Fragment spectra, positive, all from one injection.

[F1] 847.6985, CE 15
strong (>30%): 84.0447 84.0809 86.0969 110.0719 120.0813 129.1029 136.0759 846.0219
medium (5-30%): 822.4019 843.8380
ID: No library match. No formula scored well. The spectrum may be mixed. Elutes at 371 s.

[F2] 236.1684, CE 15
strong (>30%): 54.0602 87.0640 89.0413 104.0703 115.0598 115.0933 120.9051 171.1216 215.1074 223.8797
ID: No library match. No formula scored well. Elutes at 312 s.

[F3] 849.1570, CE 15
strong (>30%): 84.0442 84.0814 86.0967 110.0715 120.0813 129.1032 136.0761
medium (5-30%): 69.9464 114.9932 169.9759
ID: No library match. No formula scored well. The spectrum may be mixed. Elutes at 375 s.

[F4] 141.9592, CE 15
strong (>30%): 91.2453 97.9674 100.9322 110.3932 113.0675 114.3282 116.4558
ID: Likely inorganic or metal-containing ion. A better scan would help confirm this. Confidence 0.73. Elutes at 100 s.

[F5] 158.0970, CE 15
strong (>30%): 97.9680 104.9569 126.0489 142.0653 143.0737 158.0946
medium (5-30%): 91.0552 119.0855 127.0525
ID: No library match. No formula scored well. The spectrum may be mixed. Elutes at 88 s.

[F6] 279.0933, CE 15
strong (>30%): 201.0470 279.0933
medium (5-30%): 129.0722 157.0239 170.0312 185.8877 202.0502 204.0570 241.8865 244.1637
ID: [M+H]+ of C18H15OP; best candidate, uncertain: Triphenylphosphine oxide, O=P(c1ccccc1)(c1ccccc1)c1ccccc1. Class: Benzene and substituted derivatives. Confidence 0.61. Elutes at 88 s.
Ranked candidates for C18H15OP [M+H]+: 0.61 Triphenylphosphine oxide, O=P(c1ccccc1)(c1ccccc1)c1ccccc1 | 0.39 something else

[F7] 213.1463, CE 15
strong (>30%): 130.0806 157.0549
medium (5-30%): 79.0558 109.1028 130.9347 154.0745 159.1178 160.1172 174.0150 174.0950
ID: Ion formula probably C12H21O3+. This spectrum alone may not be enough to confirm it. Some main peaks are unassigned, so the spectrum may be mixed. Elutes at 435 s.

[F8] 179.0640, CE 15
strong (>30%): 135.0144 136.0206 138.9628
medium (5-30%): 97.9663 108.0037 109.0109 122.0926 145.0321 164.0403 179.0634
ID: Ion formula probably C9H11N2S+. This spectrum alone may not be enough to confirm it. Elutes at 281 s.

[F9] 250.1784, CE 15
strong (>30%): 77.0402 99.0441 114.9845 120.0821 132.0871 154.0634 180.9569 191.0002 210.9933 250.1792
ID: Main product ions: 120.0821 C8H10N+, 99.0441 C5H7O2+. Ion formula probably C15H24NO2+. Some main peaks are unassigned, so the spectrum may be mixed. Elutes at 442 s.

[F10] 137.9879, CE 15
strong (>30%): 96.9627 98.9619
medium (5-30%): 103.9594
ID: Likely inorganic or metal-containing ion. A better scan would help confirm this. Confidence 0.78. The spectrum may be mixed. Elutes at 41 s.

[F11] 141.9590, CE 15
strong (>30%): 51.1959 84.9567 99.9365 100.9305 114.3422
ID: Likely inorganic or metal-containing ion. A better scan would help confirm this. Confidence 0.78. Elutes at 108 s.

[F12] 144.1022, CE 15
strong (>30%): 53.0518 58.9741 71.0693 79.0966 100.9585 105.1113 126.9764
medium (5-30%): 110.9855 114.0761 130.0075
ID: Ion formula probably C7H14NO2+. May be an in-source fragment. Some main peaks are unassigned, so the spectrum may be mixed. The spectrum may be mixed. Elutes at 94 s.

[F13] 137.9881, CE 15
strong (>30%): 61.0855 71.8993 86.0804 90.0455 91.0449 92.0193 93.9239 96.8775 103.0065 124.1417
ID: Likely inorganic or metal-containing ion. A better scan would help confirm this. Confidence 0.78. Elutes at 63 s.

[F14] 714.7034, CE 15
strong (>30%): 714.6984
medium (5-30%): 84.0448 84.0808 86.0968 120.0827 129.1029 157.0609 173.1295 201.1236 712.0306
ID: Likely multiply charged ion. Another ion of the same compound would help confirm this. Confidence 0.90. The spectrum may be mixed. Elutes at 343 s.

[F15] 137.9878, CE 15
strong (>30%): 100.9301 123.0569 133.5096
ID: Likely inorganic or metal-containing ion. A better scan would help confirm this. Confidence 0.77. Elutes at 80 s.

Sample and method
Instrument: Waters SYNAPT G2-S
